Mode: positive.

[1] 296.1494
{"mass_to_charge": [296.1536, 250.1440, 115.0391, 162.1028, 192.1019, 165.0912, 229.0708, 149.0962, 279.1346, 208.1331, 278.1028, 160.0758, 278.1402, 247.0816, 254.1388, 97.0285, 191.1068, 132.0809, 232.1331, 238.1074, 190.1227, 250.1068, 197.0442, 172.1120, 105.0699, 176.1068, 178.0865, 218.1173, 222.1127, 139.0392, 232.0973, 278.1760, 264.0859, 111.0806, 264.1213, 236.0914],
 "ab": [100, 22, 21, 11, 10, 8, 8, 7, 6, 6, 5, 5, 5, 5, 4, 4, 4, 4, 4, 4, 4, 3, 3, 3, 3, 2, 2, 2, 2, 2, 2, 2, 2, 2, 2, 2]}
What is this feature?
Neutral losses: H2O to 278.1402, C2H2O to 254.1388, CH2O2 to 250.1440, CH2O2 + H2O to 232.1331. By mass alone: 172.1120 C12H14N+, 165.0912 C10H13O2+, 162.1028 C9H12N3+, 149.0962 C10H13O+, 139.0392 C7H7O3+, 132.0809 C9H10N+, 115.0391 C5H7O3+, 111.0806 C7H11O+, 105.0699 C8H9+, 97.0285 C5H5O2+. No confident formula. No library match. tR 191 s.

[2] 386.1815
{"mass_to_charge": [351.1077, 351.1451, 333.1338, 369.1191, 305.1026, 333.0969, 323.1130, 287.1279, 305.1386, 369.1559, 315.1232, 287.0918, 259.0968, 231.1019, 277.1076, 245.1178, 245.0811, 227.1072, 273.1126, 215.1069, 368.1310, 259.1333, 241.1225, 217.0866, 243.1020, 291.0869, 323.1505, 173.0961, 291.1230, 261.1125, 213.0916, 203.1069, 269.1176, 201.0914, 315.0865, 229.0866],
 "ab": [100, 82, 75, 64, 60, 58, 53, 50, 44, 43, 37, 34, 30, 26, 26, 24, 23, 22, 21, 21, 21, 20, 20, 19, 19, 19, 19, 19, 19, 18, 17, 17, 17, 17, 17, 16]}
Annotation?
Ion C18H28NO8+, likely [M+NH4]+ of C18H24O8; structure open. Estimated probability 0.99. tR 211 s.
Peak assignments: 173.0961: C12H13O+; 201.0914: C13H13O2+; 203.1069: C13H15O2+; 227.1072: C15H15O2+; 241.1225: C16H17O2+; 243.1020: C15H15O3+; 245.1178: C15H17O3+; 259.0968: C15H15O4+; 259.1333: C16H19O3+; 261.1125: C15H17O4+; 269.1176: C17H17O3+; 273.1126: C16H17O4+; 277.1076: C15H17O5+; 287.0918: C16H15O5+ (C2H13NO3 lost); 287.1279: C17H19O4+ (CH9NO4 lost); 291.0869: C15H15O6+ (C3H13NO2 lost); 291.1230: C16H19O5+ (C2H9NO3 lost); 305.1026: C16H17O6+ (C2H11NO2 lost); 305.1386: C17H21O5+ (CH7NO3 lost); 315.1232: C18H19O5+ (H9NO3 lost); 323.1130: C16H19O7+ (C2H9NO lost); 333.1338: C18H21O6+ (2 H2O + NH3 lost); 351.1451: C18H23O7+ (H2O + NH3 lost)

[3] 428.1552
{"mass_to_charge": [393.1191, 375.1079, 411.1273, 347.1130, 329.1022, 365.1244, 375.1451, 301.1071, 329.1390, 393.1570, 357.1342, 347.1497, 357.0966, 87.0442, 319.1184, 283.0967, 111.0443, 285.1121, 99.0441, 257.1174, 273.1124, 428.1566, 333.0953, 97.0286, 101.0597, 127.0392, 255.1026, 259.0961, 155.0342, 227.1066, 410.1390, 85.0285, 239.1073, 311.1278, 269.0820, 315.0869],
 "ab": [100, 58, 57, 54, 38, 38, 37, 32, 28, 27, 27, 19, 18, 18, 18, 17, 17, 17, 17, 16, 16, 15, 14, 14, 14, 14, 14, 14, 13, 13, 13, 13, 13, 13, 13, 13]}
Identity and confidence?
Ion C19H26NO10+, likely [M+NH4]+ of C19H22O10; structure open. Estimated probability 0.88. tR 190 s.
Peak assignments: 85.0285: C4H5O2+; 87.0442: C4H7O2+; 97.0286: C5H5O2+; 99.0441: C5H7O2+; 101.0597: C5H9O2+; 111.0443: C6H7O2+; 127.0392: C6H7O3+; 155.0342: C7H7O4+; 227.1066: C15H15O2+; 239.1073: C16H15O2+; 255.1026: C16H15O3+; 257.1174: C16H17O3+; 259.0961: C15H15O4+; 269.0820: C16H13O4+; 273.1124: C16H17O4+; 283.0967: C17H15O4+; 285.1121: C17H17O4+; 301.1071: C17H17O5+; 315.0869: C17H15O6+; 319.1184: C17H19O6+; 329.1022: C18H17O6+ (CH9NO4 lost); 347.1130: C18H19O7+ (CH7NO3 lost); 357.0966: C19H17O7+ (H9NO3 lost); 365.1244: C18H21O8+ (CH5NO2 lost); 375.1079: C19H19O8+ (2 H2O + NH3 lost); 393.1191: C19H21O9+ (H2O + NH3 lost); 428.1566: C19H26NO10+ precursor

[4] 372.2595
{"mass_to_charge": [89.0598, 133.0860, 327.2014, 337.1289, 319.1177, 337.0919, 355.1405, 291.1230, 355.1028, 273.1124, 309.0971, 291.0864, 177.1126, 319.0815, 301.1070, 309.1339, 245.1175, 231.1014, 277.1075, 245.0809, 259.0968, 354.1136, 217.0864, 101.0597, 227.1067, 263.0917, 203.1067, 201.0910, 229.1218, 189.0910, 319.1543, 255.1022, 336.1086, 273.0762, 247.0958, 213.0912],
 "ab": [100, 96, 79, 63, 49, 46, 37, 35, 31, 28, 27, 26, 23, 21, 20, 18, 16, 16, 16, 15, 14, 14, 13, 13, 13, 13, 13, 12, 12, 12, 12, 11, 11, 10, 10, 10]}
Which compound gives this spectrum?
Ion formula probably C16H38NO8+. This scan alone may not settle the call. Some main peaks are unassigned, so the spectrum may be mixed. tR 190 s.

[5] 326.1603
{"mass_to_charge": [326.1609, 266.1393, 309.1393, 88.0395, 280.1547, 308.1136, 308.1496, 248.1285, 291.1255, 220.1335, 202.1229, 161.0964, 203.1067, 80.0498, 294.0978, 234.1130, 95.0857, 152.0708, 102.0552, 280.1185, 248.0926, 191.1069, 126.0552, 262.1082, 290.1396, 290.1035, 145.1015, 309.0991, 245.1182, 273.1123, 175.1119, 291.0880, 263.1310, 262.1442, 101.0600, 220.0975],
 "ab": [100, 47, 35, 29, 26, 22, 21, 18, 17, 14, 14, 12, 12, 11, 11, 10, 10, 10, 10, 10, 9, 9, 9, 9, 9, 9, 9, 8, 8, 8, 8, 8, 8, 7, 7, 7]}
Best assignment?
Ion C16H24NO6+, likely [M+H]+ of C16H23NO6; structure open. Estimated probability 0.85. tR 202 s.
Peak assignments: 80.0498: C5H6N+; 88.0395: C3H6NO2+; 95.0857: C7H11+; 101.0600: C5H9O2+; 102.0552: C4H8NO2+; 126.0552: C6H8NO2+; 152.0708: C8H10NO2+; 161.0964: C11H13O+; 175.1119: C12H15O+; 191.1069: C12H15O2+; 202.1229: C13H16NO+; 203.1067: C13H15O2+; 220.0975: C12H14NO3+; 220.1335: C13H18NO2+; 234.1130: C13H16NO3+ (C3H8O3 lost); 245.1182: C15H17O3+ (CH7NO3 lost); 248.0926: C13H14NO4+ (C3H10O2 lost); 248.1285: C14H18NO3+ (C2H6O3 lost); 262.1082: C14H16NO4+ (C2H8O2 lost); 262.1442: C15H20NO3+ (CH2O2 + H2O lost); 266.1393: C14H20NO4+ (C2H4O2 lost); 273.1123: C16H17O4+ (2 H2O + NH3 lost); 280.1185: C14H18NO5+ (C2H6O lost); 280.1547: C15H22NO4+ (CH2O2 lost); 290.1396: C16H20NO4+ (2 H2O lost); 308.1496: C16H22NO5+ (H2O lost); 326.1609: C16H24NO6+ precursor

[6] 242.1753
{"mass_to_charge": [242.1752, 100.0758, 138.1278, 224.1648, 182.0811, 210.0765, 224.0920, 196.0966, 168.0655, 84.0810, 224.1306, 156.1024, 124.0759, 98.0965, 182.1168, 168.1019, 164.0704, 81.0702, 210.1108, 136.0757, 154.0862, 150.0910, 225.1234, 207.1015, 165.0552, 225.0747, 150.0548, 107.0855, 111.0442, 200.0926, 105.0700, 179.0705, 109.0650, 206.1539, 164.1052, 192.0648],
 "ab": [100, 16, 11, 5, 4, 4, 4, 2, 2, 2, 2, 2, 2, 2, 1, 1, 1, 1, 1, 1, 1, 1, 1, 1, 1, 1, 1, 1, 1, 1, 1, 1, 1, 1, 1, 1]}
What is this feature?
Ion C13H24NO3+, likely [M+H]+ of C13H23NO3; structure open. Estimated probability 0.85. tR 181 s.
Peak assignments: 81.0702: C6H9+; 84.0810: C5H10N+; 98.0965: C6H12N+; 100.0758: C5H10NO+; 105.0700: C8H9+; 107.0855: C8H11+; 109.0650: C7H9O+; 111.0442: C6H7O2+; 124.0759: C7H10NO+; 138.1278: C9H16N+; 154.0862: C8H12NO2+ (C5H12O lost); 156.1024: C8H14NO2+ (C5H10O lost); 168.1019: C9H14NO2+ (C4H10O lost); 182.1168: C10H16NO2+ (C3H8O lost); 206.1539: C13H20NO+ (2 H2O lost); 224.1648: C13H22NO2+ (H2O lost); 242.1752: C13H24NO3+ precursor

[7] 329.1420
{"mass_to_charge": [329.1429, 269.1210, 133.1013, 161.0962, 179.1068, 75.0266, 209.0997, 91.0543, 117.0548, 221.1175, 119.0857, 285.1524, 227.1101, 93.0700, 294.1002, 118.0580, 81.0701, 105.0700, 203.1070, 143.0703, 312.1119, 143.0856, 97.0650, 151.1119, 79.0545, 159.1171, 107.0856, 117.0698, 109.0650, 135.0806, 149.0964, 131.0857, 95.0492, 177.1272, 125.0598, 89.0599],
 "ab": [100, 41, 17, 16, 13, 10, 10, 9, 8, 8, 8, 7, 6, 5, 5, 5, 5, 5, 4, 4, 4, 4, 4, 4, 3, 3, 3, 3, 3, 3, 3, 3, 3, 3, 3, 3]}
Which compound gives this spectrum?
Neutral losses: CO2 to 285.1524, C2H4O2 to 269.1210. Ranked ion formulas (unconfirmed): C16H25O5S+ (89% of fragment height). Under C16H25O5S+: fragment formulas: 285.1524 C15H25O3S+, 269.1210 C14H21O3S+, 227.1101 C12H19O2S+, 221.1175 C13H17O3+, 209.0997 C12H17OS+, 203.1070 C13H15O2+, 179.1068 C11H15O2+, 177.1272 C12H17O+, 161.0962 C11H13O+, 159.1171 C12H15+, 151.1119 C10H15O+, 149.0964 C10H13O+, 143.0856 C11H11+, 143.0703 C7H11O3+, 135.0806 C9H11O+, 131.0857 C10H11+, 125.0598 C7H9O2+, 119.0857 C9H11+, 117.0698 C9H9+, 117.0548 C5H9O3+, 109.0650 C7H9O+, 107.0856 C8H11+, 105.0700 C8H9+, 97.0650 C6H9O+, 95.0492 C6H7O+, 93.0700 C7H9+, 91.0543 C7H7+, 89.0599 C4H9O2+, 81.0701 C6H9+, 79.0545 C6H7+, 75.0266 C3H7S+. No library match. tR 209 s.

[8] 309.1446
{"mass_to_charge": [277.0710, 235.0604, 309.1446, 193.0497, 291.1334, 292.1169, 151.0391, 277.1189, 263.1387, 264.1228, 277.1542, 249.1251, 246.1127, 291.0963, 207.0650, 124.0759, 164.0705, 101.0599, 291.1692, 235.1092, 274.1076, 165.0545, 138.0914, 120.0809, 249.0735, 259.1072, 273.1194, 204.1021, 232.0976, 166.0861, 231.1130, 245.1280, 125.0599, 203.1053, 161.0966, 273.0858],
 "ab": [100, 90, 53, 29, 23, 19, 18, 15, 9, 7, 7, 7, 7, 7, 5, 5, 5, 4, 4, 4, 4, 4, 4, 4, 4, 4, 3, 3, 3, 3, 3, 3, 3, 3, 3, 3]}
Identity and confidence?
The ion is C15H21N2O5+. Estimated probability 0.99. tR 206 s.
Peak assignments: 101.0599: C5H9O2+; 124.0759: C7H10NO+; 151.0391: C8H7O3+; 164.0705: C9H10NO2+; 165.0545: C9H9O3+; 193.0497: C10H9O4+; 207.0650: C11H11O4+; 235.0604: C12H11O5+ (C3H10N2 lost); 246.1127: C14H16NO3+ (CH5NO2 lost); 263.1387: C14H19N2O3+ (CH2O2 lost); 264.1228: C14H18NO4+ (CH3NO lost); 274.1076: C15H16NO4+ (H2O + NH3 lost); 277.1189: C14H17N2O4+ (CH4O lost); 291.1334: C15H19N2O4+ (H2O lost); 309.1446: C15H21N2O5+ precursor

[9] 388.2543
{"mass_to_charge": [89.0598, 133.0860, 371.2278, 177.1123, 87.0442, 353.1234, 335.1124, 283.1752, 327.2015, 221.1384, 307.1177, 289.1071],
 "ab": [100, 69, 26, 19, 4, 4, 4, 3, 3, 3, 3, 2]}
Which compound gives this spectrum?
[M+NH4]+ of C16H34O9, probably Octaethylene glycol, OCCOCCOCCOCCOCCOCCOCCOCCO. Class: Organooxygen compounds. Estimated probability 0.90. tR 197 s.
Peak assignments: 87.0442: C4H7O2+; 89.0598: C4H9O2+ (piece *CCOCCO); 177.1123: C8H17O4+ (piece *CCOCCOCCOCCO); 371.2278: C16H35O9+ (NH3 lost)
Chance of each structure for C16H34O9 [M+NH4]+: Octaethylene glycol, OCCOCCOCCOCCOCCOCCOCCOCCO: 0.90; something else: 0.10

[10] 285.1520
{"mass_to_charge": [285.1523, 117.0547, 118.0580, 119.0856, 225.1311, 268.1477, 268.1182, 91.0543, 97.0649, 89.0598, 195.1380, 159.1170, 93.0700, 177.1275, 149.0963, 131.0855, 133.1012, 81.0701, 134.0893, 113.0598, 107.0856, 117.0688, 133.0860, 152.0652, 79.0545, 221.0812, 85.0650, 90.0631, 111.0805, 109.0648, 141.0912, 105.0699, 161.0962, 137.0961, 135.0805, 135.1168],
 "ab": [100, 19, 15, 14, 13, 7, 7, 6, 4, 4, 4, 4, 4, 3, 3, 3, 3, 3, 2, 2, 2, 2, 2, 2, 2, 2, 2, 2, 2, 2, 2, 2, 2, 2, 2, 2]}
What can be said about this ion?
Ion formula probably C15H25O3S+. This scan alone may not settle the call. Estimated probability 0.83. tR 196 s.
Peak assignments: 79.0545: C6H7+; 81.0701: C6H9+; 85.0650: C5H9O+; 91.0543: C7H7+; 93.0700: C7H9+; 97.0649: C6H9O+; 105.0699: C8H9+; 107.0856: C8H11+; 109.0648: C7H9O+; 111.0805: C7H11O+; 113.0598: C6H9O2+; 117.0547: C5H9O3+; 119.0856: C9H11+; 131.0855: C10H11+; 135.0805: C9H11O+; 135.1168: C10H15+; 137.0961: C9H13O+; 141.0912: C8H13O2+; 149.0963: C10H13O+; 152.0652: C9H12S+•; 159.1170: C12H15+; 161.0962: C11H13O+; 177.1275: C12H17O+; 195.1380: C12H19O2+ (C3H6OS lost); 225.1311: C13H21OS+ (C2H4O2 lost); 285.1523: C15H25O3S+ precursor

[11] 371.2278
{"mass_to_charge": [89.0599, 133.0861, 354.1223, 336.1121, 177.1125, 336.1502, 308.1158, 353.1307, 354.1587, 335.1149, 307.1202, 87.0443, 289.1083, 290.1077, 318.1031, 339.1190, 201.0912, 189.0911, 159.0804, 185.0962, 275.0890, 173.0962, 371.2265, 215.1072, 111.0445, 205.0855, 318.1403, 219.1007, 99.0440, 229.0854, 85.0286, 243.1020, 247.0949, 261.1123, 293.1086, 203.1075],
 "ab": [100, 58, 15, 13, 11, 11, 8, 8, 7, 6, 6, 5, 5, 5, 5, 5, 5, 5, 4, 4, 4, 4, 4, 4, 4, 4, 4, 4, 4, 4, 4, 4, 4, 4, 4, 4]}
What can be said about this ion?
Tentatively Octaethylene glycol, OCCOCCOCCOCCOCCOCCOCCOCCO (C16H34O9, [M+H]+). Estimated probability 0.64. tR 208 s.
Peak assignments: 87.0443: C4H7O2+; 89.0599: C4H9O2+; 111.0445: C6H7O2+; 159.0804: C11H11O+; 173.0962: C12H13O+; 177.1125: C8H17O4+; 185.0962: C13H13O+; 189.0911: C12H13O2+; 201.0912: C13H13O2+; 371.2265: C16H35O9+ precursor
Chance of each structure for C16H34O9 [M+H]+: Octaethylene glycol, OCCOCCOCCOCCOCCOCCOCCOCCO: 0.64; something else: 0.36

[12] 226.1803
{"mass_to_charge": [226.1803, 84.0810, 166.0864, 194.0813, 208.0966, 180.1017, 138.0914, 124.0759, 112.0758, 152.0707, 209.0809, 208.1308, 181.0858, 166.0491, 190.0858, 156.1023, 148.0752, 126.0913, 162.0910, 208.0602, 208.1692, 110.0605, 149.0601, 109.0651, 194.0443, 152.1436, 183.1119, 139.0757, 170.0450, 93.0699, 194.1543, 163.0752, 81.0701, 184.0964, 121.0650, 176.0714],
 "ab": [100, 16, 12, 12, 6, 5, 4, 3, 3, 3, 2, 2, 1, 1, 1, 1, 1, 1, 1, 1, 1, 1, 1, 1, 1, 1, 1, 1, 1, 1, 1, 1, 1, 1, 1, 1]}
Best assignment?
Ion formula probably C13H24NO2+. The call may need more than this one scan. tR 193 s.

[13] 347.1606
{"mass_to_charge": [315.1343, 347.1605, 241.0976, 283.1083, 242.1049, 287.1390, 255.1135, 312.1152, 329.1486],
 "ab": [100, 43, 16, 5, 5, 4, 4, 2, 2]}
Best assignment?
Tentatively COc1cc(-c2nc3c(n2O)C(=O)CC(C)(C)C3)cc(OC)c1OC or a related isomer (C18H22N2O5, [M+H]+). Estimated probability 0.52. tR 215 s.
Peak assignments: 241.0976: C14H13N2O2+; 283.1083: C16H15N2O3+ (C2H8O2 lost); 315.1343: C17H19N2O4+ (CH4O lost); 347.1605: C18H23N2O5+ precursor

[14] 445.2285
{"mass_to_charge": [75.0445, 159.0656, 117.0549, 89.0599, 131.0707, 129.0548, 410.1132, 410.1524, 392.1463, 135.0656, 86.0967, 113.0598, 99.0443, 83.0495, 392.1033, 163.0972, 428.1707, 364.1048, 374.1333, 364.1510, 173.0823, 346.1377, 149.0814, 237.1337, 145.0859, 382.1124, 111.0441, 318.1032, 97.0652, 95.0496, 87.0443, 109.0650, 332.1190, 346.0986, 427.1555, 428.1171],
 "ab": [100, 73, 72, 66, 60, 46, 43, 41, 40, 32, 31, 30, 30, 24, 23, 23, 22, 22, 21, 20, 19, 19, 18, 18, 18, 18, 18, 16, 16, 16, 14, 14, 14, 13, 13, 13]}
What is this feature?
By mass alone: 173.0823 C9H9N4+, 159.0656 C7H11O4+, 149.0814 C6H13O4+, 135.0656 C5H11O4+, 131.0707 C6H11O3+, 129.0548 C6H9O3+, 117.0549 C5H9O3+, 113.0598 C6H9O2+, 111.0441 C6H7O2+, 109.0650 C7H9O+, 99.0443 C5H7O2+, 97.0652 C6H9O+, 95.0496 C6H7O+, 89.0599 C4H9O2+, 87.0443 C4H7O2+, 86.0967 C5H12N+, 83.0495 C5H7O+, 75.0445 C3H7O2+. Often a marker: 89.0599 (polyethylene glycol unit), 86.0967 (leucine or isoleucine immonium); isomers are possible. No confident formula. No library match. tR 201 s.

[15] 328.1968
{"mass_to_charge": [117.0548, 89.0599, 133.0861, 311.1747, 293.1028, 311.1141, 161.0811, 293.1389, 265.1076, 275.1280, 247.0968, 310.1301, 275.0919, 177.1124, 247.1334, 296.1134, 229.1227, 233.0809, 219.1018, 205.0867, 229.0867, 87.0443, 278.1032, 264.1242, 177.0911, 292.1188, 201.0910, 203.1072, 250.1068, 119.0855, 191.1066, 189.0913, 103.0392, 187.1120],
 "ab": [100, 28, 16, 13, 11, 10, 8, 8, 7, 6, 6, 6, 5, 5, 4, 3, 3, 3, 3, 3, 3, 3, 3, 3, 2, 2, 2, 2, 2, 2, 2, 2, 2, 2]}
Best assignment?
Tentatively COC(=O)COCCOCCOCCOCCOCCO or a related isomer (C13H26O8, [M+NH4]+). Estimated probability 0.52. tR 216 s.
Peak assignments: 89.0599: C4H9O2+; 117.0548: C5H9O3+; 161.0811: C7H13O4+; 177.1124: C8H17O4+
Chance of each structure for C13H26O8 [M+NH4]+: COC(=O)COCCOCCOCCOCCOCCO: 0.24; something else: 0.76

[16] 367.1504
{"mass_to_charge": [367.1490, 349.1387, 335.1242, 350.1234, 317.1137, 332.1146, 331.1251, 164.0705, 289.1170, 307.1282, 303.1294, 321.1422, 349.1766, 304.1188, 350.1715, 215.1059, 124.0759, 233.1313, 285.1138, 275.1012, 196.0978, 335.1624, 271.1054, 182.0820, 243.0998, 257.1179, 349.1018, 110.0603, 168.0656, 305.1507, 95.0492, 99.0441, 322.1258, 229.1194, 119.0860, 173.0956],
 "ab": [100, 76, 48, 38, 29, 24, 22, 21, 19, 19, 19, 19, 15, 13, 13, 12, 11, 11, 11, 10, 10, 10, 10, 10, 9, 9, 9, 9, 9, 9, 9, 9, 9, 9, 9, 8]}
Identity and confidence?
The ion is C17H23N2O7+. Estimated probability 0.97. tR 194 s.
Peak assignments: 95.0492: C6H7O+; 99.0441: C5H7O2+; 110.0603: C6H8NO+; 119.0860: C9H11+; 124.0759: C7H10NO+; 164.0705: C9H10NO2+; 168.0656: C8H10NO3+; 173.0956: C12H13O+; 182.0820: C9H12NO3+; 196.0978: C10H14NO3+; 215.1059: C14H15O2+; 229.1194: C10H17N2O4+; 257.1179: C16H17O3+; 271.1054: C12H17NO6+•; 275.1012: C11H17NO7+•; 304.1188: C16H18NO5+ (CH5NO2 lost); 305.1507: C16H21N2O4+ (CH2O3 lost); 307.1282: C15H19N2O5+ (C2H4O2 lost); 317.1137: C16H17N2O5+ (CH6O2 lost); 335.1242: C16H19N2O6+ (CH4O lost); 350.1234: C17H20NO7+ (NH3 lost); 367.1490: C17H23N2O7+ precursor

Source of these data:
Source given for the study: Ocean Environmental Samples
MS platform: Q Exactive
Method: Q Exactive LC-MS
Study: 220420 PlumesBlooms EnvMetabOrbi
